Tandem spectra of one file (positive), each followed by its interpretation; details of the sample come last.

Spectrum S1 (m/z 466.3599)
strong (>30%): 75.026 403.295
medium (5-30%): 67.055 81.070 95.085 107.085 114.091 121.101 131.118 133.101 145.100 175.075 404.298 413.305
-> Low-mass fragments fit 95.085 C7H11+, 81.070 C6H9+, 67.055 C5H7+. No formula scored well. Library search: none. Elutes at 4.6 min.

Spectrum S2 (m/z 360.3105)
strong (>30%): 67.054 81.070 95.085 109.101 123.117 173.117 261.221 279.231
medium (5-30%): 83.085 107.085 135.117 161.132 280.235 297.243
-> Ion C20H42NO4+, likely [M+NH4]+ of C20H38O4; structure open. Estimated probability 0.88. Elutes at 4.6 min.

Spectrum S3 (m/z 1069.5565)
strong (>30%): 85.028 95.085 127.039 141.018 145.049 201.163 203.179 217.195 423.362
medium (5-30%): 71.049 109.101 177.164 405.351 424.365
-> Likely Soyasaponin bg, CC1=C(O)C(=O)CC(OC2CC(C)(C)CC3C4=CCC5C6(C)CCC(OC7OC(C(=O)O)C(O)C(O)C7OC7OC(CO)C(O)C(O)C7OC7OC(C)C(O)C(O)C7O)C(C)(CO)C6CCC5(C)C4(C)CCC23C)O1 or a close isomer (C54H84O21, [M+H]+). Estimated probability 0.90. Elutes at 4.6 min.
Possible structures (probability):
  Soyasaponin bg, CC1=C(O)C(=O)CC(OC2CC(C)(C)CC3C4=CCC5C6(C)CCC(OC7OC(C(=O)O)C(O)C(O)C7OC7OC(CO)C(O)C(O)C7OC7OC(C)C(O)C(O)C7O)C(C)(CO)C6CCC5(C)C4(C)CCC23C)O1 as [M+H]+ 21%
  Primulic acid, CC1OC(OC2C(OC3CCC4(C)C(CCC5(C)C4CC=C4C6CC(C)(C)CCC6(CO)C(O)CC45C)C3(C)C)OC(C(=O)O)C(OC3OC(COC4OC(CO)C(O)C(O)C4O)C(O)C(O)C3O)C2O)C(O)C(O)C1O as [M+H-2H2O]+ 3%
  other 76%

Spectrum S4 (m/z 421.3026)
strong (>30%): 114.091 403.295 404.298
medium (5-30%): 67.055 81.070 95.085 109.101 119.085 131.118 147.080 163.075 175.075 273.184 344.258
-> Low-mass fragments fit 109.101 C8H13+, 81.070 C6H9+, 67.055 C5H7+. No formula scored well. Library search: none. Elutes at 4.6 min.

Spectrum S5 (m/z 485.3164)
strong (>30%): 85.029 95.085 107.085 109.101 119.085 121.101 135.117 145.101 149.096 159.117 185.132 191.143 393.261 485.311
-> Tentative composition C30H43O5+. The selected precursor is its M+2 isotope peak. Estimated probability 0.61. Elutes at 4.6 min.

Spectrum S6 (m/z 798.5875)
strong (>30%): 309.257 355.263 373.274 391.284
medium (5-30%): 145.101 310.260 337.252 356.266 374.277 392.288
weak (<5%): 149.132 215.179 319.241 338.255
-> Likely 12-Ketolithocholic acid, CC(CCC(=O)O)C1CCC2C3CCC4CC(O)CCC4(C)C3CC(=O)C12C or a close isomer (C24H38O4, [2M+NH4]+). Likely class: Steroids and steroid derivatives. This ion alone may not settle the call. Estimated probability 0.78. Elutes at 4.7 min.

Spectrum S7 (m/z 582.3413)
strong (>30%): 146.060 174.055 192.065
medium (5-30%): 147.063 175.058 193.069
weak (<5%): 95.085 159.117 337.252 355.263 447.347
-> Tentative composition C34H48NO7+. Estimated probability 0.51. Elutes at 4.8 min.

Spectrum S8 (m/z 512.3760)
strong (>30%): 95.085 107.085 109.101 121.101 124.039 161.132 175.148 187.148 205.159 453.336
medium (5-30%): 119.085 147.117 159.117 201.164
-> Low-mass fragments fit 124.039 C6H6NO2+, 109.101 C8H13+, 95.085 C7H11+. No formula scored well. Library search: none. Elutes at 4.8 min.

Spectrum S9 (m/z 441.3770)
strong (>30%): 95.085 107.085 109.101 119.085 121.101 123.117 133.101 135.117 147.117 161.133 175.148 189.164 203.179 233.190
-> Low-mass fragments fit 133.101 C10H13+, 109.101 C8H13+, 95.085 C7H11+. Ranked ion formulas (unconfirmed): C24H49N4O3+ (score 0.60, explains 100%). If right, neutral C24H48N4O3, [M+H]+. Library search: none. Elutes at 4.7 min.

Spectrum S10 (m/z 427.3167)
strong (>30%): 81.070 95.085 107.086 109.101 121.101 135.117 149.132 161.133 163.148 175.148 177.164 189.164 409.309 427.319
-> Low-mass fragments fit 109.101 C8H13+, 95.085 C7H11+, 81.070 C6H9+. Ranked ion formulas (unconfirmed): C23H43N2O5+ (score 0.82, explains 96%). If right, neutral C23H42N2O5, [M+H]+. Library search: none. Elutes at 4.7 min.

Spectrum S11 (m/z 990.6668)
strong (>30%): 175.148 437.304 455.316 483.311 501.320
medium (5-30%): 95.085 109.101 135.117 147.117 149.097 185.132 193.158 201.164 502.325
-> Low-mass fragments fit 149.097 C10H13O+, 135.117 C10H15+, 109.101 C8H13+. No formula scored well. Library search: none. Elutes at 4.7 min.

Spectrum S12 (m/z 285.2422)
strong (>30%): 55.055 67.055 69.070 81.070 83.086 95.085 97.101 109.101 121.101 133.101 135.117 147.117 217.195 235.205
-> The ion is C17H33O3+. Likely class: Fatty Acyls. Estimated probability 1.00. Elutes at 4.6 min.

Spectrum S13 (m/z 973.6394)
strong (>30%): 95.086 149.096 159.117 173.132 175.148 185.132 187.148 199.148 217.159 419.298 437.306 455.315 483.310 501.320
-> Low-mass fragments fit 173.132 C13H17+, 159.117 C12H15+, 149.096 C10H13O+. No formula scored well. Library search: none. Elutes at 4.7 min.

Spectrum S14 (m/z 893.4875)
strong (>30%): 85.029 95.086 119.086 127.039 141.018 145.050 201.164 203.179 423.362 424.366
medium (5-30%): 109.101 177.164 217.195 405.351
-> Tentative composition C47H73O16+. Estimated probability 0.72. Elutes at 4.8 min.

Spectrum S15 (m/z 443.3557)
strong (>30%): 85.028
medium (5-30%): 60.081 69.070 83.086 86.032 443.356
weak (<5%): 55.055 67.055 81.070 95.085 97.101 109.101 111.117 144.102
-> Probably CAR 18:1;O, C25H47NO5, as [M+H]+. The selected precursor is its M+1 isotope peak. Estimated probability 0.73. Elutes at 4.6 min.

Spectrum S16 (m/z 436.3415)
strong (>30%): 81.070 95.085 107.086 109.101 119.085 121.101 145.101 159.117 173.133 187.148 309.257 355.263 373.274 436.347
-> Low-mass fragments fit 145.101 C11H13+, 107.086 C8H11+, 95.085 C7H11+. Ranked ion formulas (unconfirmed): C26H46NO4+ (score 0.85, explains 96%). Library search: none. Elutes at 4.7 min.

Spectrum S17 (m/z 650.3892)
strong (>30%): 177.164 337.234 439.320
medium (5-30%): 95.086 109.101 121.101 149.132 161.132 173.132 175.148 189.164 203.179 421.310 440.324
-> Ion C35H56NO10+, likely [M+NH4]+ of C35H52O10; structure open. Estimated probability 0.94. Elutes at 4.6 min.

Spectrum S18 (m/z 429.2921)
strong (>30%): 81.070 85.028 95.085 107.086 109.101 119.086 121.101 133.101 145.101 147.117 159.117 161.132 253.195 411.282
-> Precursor loses H2O to 411.282. Low-mass fragments fit 107.086 C8H11+, 95.085 C7H11+, 85.028 C4H5O2+. No formula scored well. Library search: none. Elutes at 4.6 min.

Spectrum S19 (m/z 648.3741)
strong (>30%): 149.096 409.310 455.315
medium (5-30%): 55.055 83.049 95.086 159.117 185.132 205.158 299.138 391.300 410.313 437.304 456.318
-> Ion C35H54NO10+, likely [M+NH4]+ of C35H50O10; structure open. Estimated probability 0.83. Elutes at 4.7 min.

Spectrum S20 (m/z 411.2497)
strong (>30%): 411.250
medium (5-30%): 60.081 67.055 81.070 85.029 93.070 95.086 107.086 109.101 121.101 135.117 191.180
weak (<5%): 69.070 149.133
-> Low-mass fragments fit 109.101 C8H13+, 95.086 C7H11+, 81.070 C6H9+. Ranked ion formulas (unconfirmed): C21H35N2O6+ (score 0.17, explains 100%). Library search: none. Elutes at 4.8 min.

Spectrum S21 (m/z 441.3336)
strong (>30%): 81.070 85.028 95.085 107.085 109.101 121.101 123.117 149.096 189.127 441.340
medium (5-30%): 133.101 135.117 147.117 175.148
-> Tentative composition C29H45O3+. Estimated probability 0.70. Elutes at 4.8 min.

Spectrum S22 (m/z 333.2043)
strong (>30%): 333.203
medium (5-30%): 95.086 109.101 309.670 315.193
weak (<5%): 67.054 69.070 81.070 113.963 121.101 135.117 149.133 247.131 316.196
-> Tentative composition C18H30NaO4+. This ion alone may not settle the call. Estimated probability 0.87. Elutes at 4.6 min.

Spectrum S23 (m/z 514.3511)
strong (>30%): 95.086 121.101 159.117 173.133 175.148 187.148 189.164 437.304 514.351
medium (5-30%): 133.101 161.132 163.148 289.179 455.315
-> Tentative composition C31H48NO5+. A better scan would help confirm this. Estimated probability 0.73. Elutes at 4.7 min.

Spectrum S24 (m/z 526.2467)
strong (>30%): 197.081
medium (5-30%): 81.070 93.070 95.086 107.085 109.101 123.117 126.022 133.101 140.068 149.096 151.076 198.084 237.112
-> Tentative composition C26H40NO8S+. A better scan would help confirm this. Estimated probability 0.71. Elutes at 4.6 min.
Possible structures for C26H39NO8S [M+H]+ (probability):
  COc1c(O)c(C)c(CC=C(C)CCC=C(C)CCC=C(C)C(=O)NCCS(=O)(=O)O)c(O)c1OC (in silico) 10%
  other 90%

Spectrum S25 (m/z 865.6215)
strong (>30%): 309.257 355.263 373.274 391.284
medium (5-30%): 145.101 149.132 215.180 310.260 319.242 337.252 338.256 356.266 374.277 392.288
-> Low-mass fragments fit 149.132 C11H17+, 145.101 C11H13+. No formula scored well. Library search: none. Elutes at 4.7 min.

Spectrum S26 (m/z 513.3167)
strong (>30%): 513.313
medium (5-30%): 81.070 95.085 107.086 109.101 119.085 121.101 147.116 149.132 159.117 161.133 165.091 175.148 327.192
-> Low-mass fragments fit 109.101 C8H13+, 95.085 C7H11+, 81.070 C6H9+. Ranked ion formulas (unconfirmed): C26H45N2O8+ (score 0.30, explains 100%). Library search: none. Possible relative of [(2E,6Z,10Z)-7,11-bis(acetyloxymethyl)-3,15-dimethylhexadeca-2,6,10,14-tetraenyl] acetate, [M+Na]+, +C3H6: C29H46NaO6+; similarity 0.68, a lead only. Elutes at 4.6 min.

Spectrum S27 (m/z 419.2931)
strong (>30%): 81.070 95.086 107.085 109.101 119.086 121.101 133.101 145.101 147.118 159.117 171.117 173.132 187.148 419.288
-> Low-mass fragments fit 173.132 C13H17+, 109.101 C8H13+, 95.086 C7H11+. No formula scored well. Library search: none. Elutes at 4.7 min.

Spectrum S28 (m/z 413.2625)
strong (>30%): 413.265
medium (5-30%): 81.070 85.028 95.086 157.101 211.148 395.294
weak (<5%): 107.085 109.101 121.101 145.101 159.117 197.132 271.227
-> Ion C24H38NaO4+, likely [M+Na]+ of C24H38O4; structure open. Estimated probability 0.81. Elutes at 4.5 min.
Possible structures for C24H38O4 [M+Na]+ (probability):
  3a,7k-chenodeoxy-cholic-acid, CC(CCC(=O)O)C1CCC2C3C(=O)CC4CC(O)CCC4(C)C3CCC12C 11%
  CC(CCC(=O)O)C1CCC2C3CC(=O)C4CC(O)CCC4(C)C3CCC12C 11%
  3alpha,12beta-Dihydroxy-5beta-chol-9(11)-en-24-oic Acid, CC(CCC(=O)O)C1CCC2C3CCC4CC(O)CCC4(C)C3=CC(O)C12C 4%
  other 74%

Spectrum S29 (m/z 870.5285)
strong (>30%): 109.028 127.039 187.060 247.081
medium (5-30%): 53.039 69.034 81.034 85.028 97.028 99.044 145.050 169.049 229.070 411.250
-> Low-mass fragments fit 85.028 C4H5O2+, 81.034 C5H5O+, 69.034 C4H5O+. No formula scored well. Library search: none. Elutes at 4.8 min.

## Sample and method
Sample origin: Mus musculus
MS platform: Q Exactive
Preparation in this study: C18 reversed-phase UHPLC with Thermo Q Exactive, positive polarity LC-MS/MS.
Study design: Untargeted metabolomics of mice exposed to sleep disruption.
Treatment: sleep disruption (group not specified)
Strain: C57BL/6N
Method: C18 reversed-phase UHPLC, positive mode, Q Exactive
Study: ONR MouseStudy
Tags: Sleep disruption
Repository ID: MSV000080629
